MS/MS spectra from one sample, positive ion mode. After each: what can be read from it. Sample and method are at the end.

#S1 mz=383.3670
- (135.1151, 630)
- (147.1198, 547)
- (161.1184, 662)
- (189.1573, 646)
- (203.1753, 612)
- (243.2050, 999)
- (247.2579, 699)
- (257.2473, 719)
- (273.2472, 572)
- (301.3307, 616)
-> The ion is C28H47+. A better scan would help confirm this. Much of the strong signal is not assigned to this ion. RT = 1730 s

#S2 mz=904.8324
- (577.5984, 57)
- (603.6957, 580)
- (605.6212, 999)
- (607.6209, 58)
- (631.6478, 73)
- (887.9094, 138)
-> Best ion formula, uncertain: C57H110NO6+. RT = 1732 s.
Peaks:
  605.6212 C41H81O2+

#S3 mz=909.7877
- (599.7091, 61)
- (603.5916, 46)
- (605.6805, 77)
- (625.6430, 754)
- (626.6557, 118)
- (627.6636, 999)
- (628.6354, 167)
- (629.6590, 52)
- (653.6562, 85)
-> The ion is C57H106NaO6+. A better scan would help confirm this. RT = 1732 s

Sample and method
Organism or sample type: Homo sapiens
Instrument: LTQ Velos ETD
Study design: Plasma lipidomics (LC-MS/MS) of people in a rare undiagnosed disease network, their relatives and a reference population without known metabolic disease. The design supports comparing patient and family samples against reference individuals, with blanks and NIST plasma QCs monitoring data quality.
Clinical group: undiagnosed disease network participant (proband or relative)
Method: LC-MS/MS lipidomics positive mode
Material: blood plasma
Dataset: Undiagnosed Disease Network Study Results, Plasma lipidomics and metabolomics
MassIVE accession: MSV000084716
